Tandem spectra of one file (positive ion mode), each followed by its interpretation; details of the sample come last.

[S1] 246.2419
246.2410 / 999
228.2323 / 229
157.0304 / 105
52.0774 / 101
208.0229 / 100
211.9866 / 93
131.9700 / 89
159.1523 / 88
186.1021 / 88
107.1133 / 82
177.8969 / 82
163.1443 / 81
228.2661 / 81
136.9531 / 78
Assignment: Ion formula probably C14H32NO2+. Eluted at 108 s.

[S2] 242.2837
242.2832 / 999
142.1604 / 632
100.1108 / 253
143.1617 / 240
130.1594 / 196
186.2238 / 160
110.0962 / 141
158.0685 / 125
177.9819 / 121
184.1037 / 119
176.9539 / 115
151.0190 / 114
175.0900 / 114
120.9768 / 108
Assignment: Ion formula probably C16H36N+. Eluted at 114 s.

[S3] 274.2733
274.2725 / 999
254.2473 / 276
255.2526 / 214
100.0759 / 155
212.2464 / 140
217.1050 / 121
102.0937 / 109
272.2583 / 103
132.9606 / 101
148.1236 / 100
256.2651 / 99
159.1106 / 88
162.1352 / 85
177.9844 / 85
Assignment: Ion formula probably C16H36NO2+. Eluted at 121 s.

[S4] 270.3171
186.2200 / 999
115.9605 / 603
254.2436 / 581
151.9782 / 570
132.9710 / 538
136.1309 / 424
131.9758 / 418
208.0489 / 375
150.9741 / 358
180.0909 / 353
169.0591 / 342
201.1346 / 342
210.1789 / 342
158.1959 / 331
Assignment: Ion formula probably C18H40N+. This scan alone may not settle the call. Some main peaks are unassigned, so the spectrum may be mixed. Eluted at 131 s.

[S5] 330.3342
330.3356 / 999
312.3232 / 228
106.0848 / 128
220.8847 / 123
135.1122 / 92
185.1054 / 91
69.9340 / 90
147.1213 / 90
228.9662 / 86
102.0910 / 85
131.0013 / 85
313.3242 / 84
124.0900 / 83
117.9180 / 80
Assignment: Ion formula probably C20H44NO2+. This scan alone may not settle the call. Eluted at 137 s.

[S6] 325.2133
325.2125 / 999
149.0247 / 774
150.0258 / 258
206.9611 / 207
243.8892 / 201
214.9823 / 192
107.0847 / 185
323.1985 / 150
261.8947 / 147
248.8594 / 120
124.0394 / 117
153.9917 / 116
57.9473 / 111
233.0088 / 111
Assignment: Ion formula C20H30NaO2+; adduct and structure open. Another ion of the same compound would help confirm this. Some main peaks are unassigned, so the spectrum may be mixed. Eluted at 155 s.

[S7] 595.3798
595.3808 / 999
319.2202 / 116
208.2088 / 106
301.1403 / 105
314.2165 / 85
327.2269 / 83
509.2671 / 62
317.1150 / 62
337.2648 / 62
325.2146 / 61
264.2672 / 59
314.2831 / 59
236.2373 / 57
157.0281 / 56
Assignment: Ion formula C31H56NaO9+; adduct and structure open. Another ion of the same compound would help confirm this. Eluted at 157 s.

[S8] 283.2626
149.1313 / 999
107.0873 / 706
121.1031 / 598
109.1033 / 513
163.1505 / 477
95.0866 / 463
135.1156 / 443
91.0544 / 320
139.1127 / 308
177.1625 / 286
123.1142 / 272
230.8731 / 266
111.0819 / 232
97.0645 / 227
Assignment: Ion formula C18H35O2+; adduct and structure open. This scan alone may not settle the call. Some main peaks are unassigned, so the spectrum may be mixed. Eluted at 158 s.

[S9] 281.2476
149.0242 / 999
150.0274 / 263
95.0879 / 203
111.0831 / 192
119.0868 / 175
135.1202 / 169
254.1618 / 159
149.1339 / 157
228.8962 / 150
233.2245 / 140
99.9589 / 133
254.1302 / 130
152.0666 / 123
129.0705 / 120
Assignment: Ion formula probably C18H33O2+. Another ion of the same compound would help confirm this. Some main peaks are unassigned, so the spectrum may be mixed. Eluted at 166 s.

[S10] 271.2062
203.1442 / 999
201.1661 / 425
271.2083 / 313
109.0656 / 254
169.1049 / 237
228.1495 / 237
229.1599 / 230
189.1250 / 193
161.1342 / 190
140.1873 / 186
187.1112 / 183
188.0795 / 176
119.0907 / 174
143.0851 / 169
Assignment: Ion formula probably C19H27O+. Some main peaks are unassigned, so the spectrum may be mixed. Eluted at 176 s.

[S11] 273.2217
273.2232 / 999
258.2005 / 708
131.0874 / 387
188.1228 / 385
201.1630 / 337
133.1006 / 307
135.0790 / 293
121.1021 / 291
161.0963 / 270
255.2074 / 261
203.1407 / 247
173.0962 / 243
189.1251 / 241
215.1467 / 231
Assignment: Ion formula probably C19H29O+. Eluted at 183 s.

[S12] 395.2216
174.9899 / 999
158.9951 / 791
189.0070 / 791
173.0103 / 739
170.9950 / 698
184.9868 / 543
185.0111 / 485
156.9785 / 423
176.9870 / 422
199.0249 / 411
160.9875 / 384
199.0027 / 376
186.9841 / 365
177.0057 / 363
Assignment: Reads as metal adduct ion. This scan alone may not settle the call. Confidence 0.59. Eluted at 190 s.

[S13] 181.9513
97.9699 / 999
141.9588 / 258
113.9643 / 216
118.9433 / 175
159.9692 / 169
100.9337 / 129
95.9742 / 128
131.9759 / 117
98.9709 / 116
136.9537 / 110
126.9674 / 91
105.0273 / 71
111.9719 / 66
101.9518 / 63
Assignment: Reads as inorganic or metal-containing ion. Confidence 0.80. Eluted at 248 s.

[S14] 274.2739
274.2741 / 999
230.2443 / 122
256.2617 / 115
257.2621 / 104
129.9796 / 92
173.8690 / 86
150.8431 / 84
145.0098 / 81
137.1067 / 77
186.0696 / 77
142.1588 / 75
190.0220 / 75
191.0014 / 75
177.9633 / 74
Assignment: Ion formula probably C16H36NO2+. Eluted at 356 s.

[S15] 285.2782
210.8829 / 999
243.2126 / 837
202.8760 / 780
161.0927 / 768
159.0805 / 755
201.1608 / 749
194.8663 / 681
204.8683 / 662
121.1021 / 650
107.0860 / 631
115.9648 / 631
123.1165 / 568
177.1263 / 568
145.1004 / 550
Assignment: Ion formula probably C18H37O2+. This scan alone may not settle the call. Some main peaks are unassigned, so the spectrum may be mixed. Eluted at 410 s.

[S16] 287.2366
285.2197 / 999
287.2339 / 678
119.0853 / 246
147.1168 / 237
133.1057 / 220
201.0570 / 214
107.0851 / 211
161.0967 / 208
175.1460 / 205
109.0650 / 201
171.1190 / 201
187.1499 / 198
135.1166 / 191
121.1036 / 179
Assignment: Ion formula C20H31O+; adduct and structure open. Eluted at 416 s.

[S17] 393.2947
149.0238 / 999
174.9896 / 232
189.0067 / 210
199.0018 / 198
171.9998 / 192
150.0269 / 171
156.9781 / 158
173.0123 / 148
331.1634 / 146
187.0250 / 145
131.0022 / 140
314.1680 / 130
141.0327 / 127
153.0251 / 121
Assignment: Ion formula probably C22H42NaO4+. This scan alone may not settle the call. Some main peaks are unassigned, so the spectrum may be mixed. Eluted at 424 s.

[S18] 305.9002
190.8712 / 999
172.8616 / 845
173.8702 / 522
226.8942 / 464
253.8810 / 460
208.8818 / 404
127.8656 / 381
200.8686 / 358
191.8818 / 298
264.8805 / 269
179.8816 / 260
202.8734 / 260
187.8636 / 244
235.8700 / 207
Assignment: Reads as inorganic or metal-containing ion. This scan alone may not settle the call. Confidence 0.75. Eluted at 483 s.

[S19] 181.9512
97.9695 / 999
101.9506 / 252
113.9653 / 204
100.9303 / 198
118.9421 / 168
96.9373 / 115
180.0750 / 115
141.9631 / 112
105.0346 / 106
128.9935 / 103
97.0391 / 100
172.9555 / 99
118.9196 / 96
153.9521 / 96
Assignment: Reads as inorganic or metal-containing ion. This scan alone may not settle the call. Confidence 0.78. Eluted at 499 s.

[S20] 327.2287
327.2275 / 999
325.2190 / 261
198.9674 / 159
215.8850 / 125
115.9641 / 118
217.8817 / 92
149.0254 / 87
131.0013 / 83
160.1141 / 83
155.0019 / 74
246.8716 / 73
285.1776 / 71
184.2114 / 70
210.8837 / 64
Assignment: Ion formula probably C20H32NaO2+. Another ion of the same compound would help confirm this. Eluted at 636 s.

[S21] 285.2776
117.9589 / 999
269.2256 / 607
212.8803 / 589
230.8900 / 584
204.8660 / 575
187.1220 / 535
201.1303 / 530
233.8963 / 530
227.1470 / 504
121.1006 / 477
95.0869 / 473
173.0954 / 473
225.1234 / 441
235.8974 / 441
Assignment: Ion formula probably C18H37O2+. This scan alone may not settle the call. Some main peaks are unassigned, so the spectrum may be mixed. Eluted at 648 s.

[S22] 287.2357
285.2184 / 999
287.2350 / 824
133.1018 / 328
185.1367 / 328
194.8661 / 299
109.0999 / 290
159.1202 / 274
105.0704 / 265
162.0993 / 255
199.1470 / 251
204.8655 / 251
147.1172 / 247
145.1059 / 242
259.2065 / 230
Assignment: Ion formula probably C20H31O+. Some main peaks are unassigned, so the spectrum may be mixed. Eluted at 655 s.

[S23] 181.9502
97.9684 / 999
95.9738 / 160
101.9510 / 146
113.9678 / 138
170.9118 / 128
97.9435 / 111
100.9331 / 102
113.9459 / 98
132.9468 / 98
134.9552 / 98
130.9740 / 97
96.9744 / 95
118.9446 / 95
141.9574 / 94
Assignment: Reads as inorganic or metal-containing ion. This scan alone may not settle the call. Confidence 0.78. Eluted at 745 s.

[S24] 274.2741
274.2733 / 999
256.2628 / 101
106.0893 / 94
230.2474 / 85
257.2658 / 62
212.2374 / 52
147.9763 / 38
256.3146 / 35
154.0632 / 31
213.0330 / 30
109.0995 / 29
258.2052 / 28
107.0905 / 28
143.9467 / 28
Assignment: Ion formula probably C16H36NO2+. Eluted at 838 s.

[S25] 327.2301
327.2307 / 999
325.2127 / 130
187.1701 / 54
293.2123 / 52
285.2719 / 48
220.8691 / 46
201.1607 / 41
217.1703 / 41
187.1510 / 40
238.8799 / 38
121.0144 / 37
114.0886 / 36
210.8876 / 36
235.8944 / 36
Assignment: Ion formula probably C20H32NaO2+. Another ion of the same compound would help confirm this. Eluted at 878 s.

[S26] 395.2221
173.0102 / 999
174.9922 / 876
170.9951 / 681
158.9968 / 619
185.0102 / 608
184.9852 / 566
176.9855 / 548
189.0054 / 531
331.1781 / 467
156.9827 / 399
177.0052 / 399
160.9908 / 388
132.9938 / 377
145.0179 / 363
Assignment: Reads as metal adduct ion. This scan alone may not settle the call. Confidence 0.63. Eluted at 910 s.

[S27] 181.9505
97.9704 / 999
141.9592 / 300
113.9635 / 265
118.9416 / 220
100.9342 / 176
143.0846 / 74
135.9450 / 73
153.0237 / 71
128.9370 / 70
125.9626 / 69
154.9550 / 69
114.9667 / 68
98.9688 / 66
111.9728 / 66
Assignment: Reads as inorganic or metal-containing ion. This scan alone may not settle the call. Confidence 0.78. Eluted at 977 s.

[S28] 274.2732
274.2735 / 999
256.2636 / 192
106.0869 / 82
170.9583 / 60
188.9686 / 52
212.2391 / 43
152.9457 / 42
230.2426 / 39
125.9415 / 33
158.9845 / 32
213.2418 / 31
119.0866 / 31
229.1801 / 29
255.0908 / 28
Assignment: Ion formula probably C16H36NO2+. Eluted at 1077 s.

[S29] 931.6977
843.6045 / 999 C52H84NaO7+
931.6929 / 912 precursor
844.6113 / 588
913.6857 / 371 C57H94NaO7+
845.6263 / 254
914.6900 / 254
335.2159 / 230 C18H32NaO4+
651.4626 / 224
915.7028 / 184
761.5692 / 179
762.5720 / 171
929.6819 / 156
567.3517 / 154
563.3805 / 127
Assignment: Ion formula probably C57H96NaO8+. Eluted at 1128 s.

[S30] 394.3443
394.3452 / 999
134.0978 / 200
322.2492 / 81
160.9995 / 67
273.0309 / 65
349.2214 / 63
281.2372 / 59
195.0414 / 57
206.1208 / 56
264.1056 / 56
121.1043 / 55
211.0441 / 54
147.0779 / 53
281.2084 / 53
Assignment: Ion formula probably C28H44N+. This scan alone may not settle the call. Eluted at 1130 s.

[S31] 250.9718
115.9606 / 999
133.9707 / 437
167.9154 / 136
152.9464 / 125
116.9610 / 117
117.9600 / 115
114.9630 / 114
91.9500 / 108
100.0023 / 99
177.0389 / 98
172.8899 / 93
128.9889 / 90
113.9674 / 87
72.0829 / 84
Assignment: Small ions: 100.0023 C3H2NO3+. Eluted at 1201 s.

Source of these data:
Sample origin: Homo sapiens
Acquired on: maXis
Study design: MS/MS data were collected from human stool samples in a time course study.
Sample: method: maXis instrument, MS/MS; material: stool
Study: Human Stool Study from Human Stool
